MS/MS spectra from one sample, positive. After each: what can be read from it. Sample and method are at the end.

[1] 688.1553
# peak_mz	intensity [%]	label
132.0466	11	C5H10NOS+
136.0662	21
143.0387	12
152.0537	17	C4H10NO5+
155.0815	32
159.0589	16	C6H11N2OS+
244.1649	35
260.8422	13
261.1259	100
262.1272	20
302.1845	11
348.0691	19
355.9587	12
373.1584	12
377.1743	13
398.2393	72
399.2428	19
424.9971	12
531.2587	15
602.0113	14
675.9420	15
686.3151	84
Result: Tentatively 3'-Dephosphocoenzyme A, CC(C)(COP(=O)(O)OP(=O)(O)OCC1OC(n2cnc3c(N)ncnc32)C(O)C1O)C(O)C(=O)NCCC(=O)NCCS (C21H35N7O13P2S, [M+H]+). Confidence 0.58. Eluted at 1.7 min.
Ranked candidates for C21H35N7O13P2S [M+H]+: 3'-Dephosphocoenzyme A, CC(C)(COP(=O)(O)OP(=O)(O)OCC1OC(n2cnc3c(N)ncnc32)C(O)C1O)C(O)C(=O)NCCC(=O)NCCS: 0.58 | other: 0.42

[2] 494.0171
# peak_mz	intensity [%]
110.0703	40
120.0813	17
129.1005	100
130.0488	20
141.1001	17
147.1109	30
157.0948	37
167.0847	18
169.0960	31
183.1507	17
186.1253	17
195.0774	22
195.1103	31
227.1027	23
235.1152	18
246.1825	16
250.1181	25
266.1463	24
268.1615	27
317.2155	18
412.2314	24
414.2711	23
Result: Unassigned. Eluted at 2.9 min.

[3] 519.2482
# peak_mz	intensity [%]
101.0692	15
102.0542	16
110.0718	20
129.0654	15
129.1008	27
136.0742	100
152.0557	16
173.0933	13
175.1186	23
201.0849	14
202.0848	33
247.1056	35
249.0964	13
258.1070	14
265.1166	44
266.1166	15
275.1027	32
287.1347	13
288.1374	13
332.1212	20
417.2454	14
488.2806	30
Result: Fragments with one fitting formula: 102.0542 C4H8NO2+, 101.0692 C4H9N2O+. Eluted at 3.1 min.

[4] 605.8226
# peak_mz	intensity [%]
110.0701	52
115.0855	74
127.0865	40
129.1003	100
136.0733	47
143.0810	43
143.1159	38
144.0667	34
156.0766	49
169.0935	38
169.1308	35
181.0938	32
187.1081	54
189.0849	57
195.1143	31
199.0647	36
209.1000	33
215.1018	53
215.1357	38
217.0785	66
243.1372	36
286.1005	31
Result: Fragments with one fitting formula: 115.0855 C5H11N2O+. Eluted at 3.2 min.

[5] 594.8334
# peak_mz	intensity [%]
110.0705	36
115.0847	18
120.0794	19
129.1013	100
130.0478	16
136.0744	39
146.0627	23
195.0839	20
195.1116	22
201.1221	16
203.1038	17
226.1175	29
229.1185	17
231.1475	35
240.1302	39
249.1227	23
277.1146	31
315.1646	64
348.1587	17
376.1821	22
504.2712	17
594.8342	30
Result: Fragments with one fitting formula: 115.0847 C5H11N2O+. Eluted at 3.3 min.

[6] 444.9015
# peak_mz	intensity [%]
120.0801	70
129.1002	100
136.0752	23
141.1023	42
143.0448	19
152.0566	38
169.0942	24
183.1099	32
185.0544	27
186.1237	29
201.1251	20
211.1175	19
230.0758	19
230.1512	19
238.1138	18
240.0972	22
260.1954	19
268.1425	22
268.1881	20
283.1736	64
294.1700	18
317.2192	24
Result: Not annotated. Eluted at 3.3 min.

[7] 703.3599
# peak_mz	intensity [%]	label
101.0703	23	C4H9N2O+
129.1021	19
183.1099	11
201.1215	86
202.1210	13	C13H16NO+
214.1536	15	C10H20N3O2+
216.0971	18
217.0801	12
229.1164	55
230.1240	12	C8H16N5O3+
233.1276	12	C13H17N2O2+
242.1466	23
245.0719	11
246.1440	23
329.1820	19
357.1753	100
358.1775	14
383.2280	12
457.2406	12
470.2602	24
685.3522	15	C29H49N8O11+ (loss of H2O)
686.3381	14	C29H48N7O12+ (loss of NH3)
Result: Ion C29H51N8O12+, likely [M+H]+ of C29H50N8O12; structure open. A better scan would help confirm this. Confidence 0.80. Eluted at 3.4 min.

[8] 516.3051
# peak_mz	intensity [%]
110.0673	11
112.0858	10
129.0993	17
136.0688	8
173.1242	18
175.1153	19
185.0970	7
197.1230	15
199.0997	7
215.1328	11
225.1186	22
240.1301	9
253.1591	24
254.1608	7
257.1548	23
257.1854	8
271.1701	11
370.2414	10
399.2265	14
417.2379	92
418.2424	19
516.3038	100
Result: Not annotated. Eluted at 3.5 min.

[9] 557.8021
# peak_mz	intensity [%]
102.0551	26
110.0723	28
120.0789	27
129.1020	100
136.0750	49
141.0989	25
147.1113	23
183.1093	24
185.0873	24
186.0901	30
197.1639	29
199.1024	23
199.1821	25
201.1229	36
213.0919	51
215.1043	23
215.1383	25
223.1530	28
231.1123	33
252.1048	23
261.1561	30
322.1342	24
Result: Fragments with one fitting formula: 102.0551 C4H8NO2+. Eluted at 3.7 min.

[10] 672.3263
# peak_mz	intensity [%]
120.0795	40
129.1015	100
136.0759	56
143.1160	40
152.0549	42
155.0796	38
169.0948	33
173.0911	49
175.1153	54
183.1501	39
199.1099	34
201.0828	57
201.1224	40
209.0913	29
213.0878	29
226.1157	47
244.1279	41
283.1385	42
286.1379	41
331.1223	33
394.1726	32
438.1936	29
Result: Unassigned. Eluted at 3.7 min.

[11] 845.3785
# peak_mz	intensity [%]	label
110.0700	18	C5H8N3+
129.1015	10
156.0759	70	C6H10N3O2+
230.0759	30
242.1500	10
251.1517	11	C17H19N2+
269.1621	19
298.1004	10
315.1285	12
343.1235	32
344.1244	14
356.1905	38
429.1433	18
490.1918	22
491.1962	12
542.1882	10
559.2122	33
560.2199	13
577.2256	19
617.2990	11
672.2953	12
845.3770	100	C37H53N10O13+ precursor
Result: Best ion formula, uncertain: C37H53N10O13+. Confidence 0.69. Eluted at 3.8 min.
Ranked candidates for C37H52N10O13 [M+H]+: CC(=O)NC(C)C(=O)NC(CC(=O)O)C(=O)NC(CC(N)=O)C(=O)NC(Cc1ccccc1)C(=O)NC(CO)C(=O)NC(CC(C)C)C(=O)NC(Cc1cnc[nH]1)C(=O)O (in silico): 0.15 | other: 0.85

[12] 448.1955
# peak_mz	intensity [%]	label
104.0512	11
110.0717	7
120.0798	14
129.1024	31
130.1001	6
136.0755	11	C8H10NO+
147.1114	7
152.0568	9
155.0850	9	C12H11+
165.0674	6	C13H9+
183.0788	100	C13H11O+
183.1414	6
184.0831	10
186.1187	5
187.1051	8
199.1046	6
215.1086	5
226.1465	6
244.1665	6	C16H22NO+
269.1552	5
276.1644	7
310.1413	6	C19H20NO3+ (loss of C4H10O5)
Result: Best ion formula, uncertain: C23H30NO8+. A better scan would help confirm this. Confidence 0.78. Eluted at 3.9 min.

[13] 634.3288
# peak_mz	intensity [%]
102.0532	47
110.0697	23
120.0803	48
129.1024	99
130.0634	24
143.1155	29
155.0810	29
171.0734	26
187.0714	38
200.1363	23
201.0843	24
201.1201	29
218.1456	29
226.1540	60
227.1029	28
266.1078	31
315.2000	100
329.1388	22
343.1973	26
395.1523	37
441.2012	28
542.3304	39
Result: Fragments with one fitting formula: 102.0532 C4H8NO2+. Eluted at 4.0 min.

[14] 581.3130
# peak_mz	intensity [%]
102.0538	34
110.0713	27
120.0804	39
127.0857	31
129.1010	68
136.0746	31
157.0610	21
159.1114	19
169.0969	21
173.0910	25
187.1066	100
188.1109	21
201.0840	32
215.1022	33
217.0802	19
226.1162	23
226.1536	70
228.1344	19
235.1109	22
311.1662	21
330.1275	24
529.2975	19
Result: Fragments with one fitting formula: 102.0538 C4H8NO2+. Eluted at 4.1 min.

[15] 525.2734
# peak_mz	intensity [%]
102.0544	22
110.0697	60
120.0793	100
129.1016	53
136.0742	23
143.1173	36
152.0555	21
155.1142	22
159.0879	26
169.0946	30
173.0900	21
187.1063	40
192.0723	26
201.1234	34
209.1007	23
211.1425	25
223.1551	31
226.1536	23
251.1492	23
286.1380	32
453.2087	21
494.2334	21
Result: Precursor loses CH5N to 494.2334. Fragments with one fitting formula: 102.0544 C4H8NO2+. Eluted at 4.3 min.

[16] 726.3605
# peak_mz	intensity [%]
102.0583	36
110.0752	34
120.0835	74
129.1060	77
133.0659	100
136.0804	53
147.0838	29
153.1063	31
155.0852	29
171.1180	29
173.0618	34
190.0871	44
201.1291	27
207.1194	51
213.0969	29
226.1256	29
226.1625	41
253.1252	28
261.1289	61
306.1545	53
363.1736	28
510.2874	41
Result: Fragments with one fitting formula: 155.0852 C12H11+. Eluted at 4.3 min.

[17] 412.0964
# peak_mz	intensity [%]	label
110.0699	5	C5H8N3+
114.0395	5
120.0805	6
128.0412	5
129.1052	5
172.1391	5
173.1211	8
195.1185	5
200.1485	5
208.0945	5
229.1535	5
231.0565	19
304.1680	6
309.1178	6
312.7176	5
314.1292	100	C17H17FN3O2+ (loss of H2O4S)
315.1306	14
316.1308	5
332.1396	72	C17H19FN3O3+ (loss of SO3)
333.1436	15
335.1464	6
391.1022	5
Result: [M+H]+ of C17H18FN3O6S, probably sulfociprofloxacin, O=C(O)c1cn(C2CC2)c2cc(N3CCN(S(=O)(=O)O)CC3)c(F)cc2c1=O. A better scan would help confirm this. Confidence 0.71. Eluted at 4.5 min.
Ranked candidates for C17H18FN3O6S [M+H]+: sulfociprofloxacin, O=C(O)c1cn(C2CC2)c2cc(N3CCN(S(=O)(=O)O)CC3)c(F)cc2c1=O: 0.71 | other: 0.29

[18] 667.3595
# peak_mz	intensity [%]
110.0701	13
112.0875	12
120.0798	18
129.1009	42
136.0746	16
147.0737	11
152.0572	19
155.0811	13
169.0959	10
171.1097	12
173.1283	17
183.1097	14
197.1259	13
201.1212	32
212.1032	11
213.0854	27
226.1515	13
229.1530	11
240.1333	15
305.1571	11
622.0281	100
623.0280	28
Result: Not annotated. Eluted at 4.5 min.

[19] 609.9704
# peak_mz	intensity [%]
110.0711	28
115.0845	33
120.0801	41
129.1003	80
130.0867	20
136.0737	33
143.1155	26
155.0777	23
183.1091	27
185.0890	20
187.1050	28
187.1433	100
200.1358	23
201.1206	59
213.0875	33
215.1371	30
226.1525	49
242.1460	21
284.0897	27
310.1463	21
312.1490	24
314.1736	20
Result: Fragments with one fitting formula: 115.0845 C5H11N2O+. Eluted at 4.6 min.

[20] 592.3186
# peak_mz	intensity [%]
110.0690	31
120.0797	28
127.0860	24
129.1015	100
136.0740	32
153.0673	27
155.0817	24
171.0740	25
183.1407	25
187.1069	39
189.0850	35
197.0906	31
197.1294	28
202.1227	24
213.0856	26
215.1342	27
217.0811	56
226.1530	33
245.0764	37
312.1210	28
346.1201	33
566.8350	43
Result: No annotation. Eluted at 4.6 min.

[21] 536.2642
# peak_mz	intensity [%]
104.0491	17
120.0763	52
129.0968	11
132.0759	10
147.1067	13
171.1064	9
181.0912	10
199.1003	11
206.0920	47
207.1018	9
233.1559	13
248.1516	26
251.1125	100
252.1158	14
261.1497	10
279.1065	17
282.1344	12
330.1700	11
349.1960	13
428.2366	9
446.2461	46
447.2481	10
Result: Fragments with one fitting formula: 104.0491 C7H6N+. Ranked ion formulas (unconfirmed): C26H43NNaO7S+, score 0.10. Eluted at 4.7 min.

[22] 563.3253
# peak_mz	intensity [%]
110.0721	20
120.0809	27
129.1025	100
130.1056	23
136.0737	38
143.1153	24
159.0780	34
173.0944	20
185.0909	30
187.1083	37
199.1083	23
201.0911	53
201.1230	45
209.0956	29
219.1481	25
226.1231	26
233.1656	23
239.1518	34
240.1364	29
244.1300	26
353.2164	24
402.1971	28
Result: No annotation. Eluted at 4.8 min.

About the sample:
Sample origin: Homo sapiens
Mass spectrometer: maXis
Preparation in this study: 2013 protocol into aqueous and organic fractions; UPLC-QTOF MS on a maXis instrument.
Material: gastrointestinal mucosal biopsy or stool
Method: aqueous extract, maXis
Study: Human dataset
Accession: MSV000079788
